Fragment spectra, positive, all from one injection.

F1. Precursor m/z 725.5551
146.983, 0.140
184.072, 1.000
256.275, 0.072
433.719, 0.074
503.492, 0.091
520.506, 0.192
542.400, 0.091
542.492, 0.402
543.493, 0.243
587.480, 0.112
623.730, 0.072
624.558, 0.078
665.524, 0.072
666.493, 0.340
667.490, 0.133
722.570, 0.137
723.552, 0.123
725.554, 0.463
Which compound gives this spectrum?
A weak lead: SM 36:4;O2, C41H77N2O6P, [M+H]+. Retention 569 s.

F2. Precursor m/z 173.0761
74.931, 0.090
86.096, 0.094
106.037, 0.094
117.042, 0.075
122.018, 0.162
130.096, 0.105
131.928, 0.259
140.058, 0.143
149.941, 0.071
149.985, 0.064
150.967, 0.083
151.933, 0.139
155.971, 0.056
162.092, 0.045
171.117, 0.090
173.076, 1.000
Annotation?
No confident match or formula. Retention 571 s.

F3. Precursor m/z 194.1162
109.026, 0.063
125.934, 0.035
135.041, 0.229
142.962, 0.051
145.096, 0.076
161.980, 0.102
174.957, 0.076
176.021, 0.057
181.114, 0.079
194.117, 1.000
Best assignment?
Ion formula probably C11H16NO2+. A better scan would help confirm this. Retention 581 s.

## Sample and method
Mass spectrometer: maXis
Study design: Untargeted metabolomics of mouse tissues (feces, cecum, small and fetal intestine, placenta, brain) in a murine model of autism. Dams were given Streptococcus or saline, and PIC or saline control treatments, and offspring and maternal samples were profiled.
Run type: blank
Data set: CalTech murine model autism study
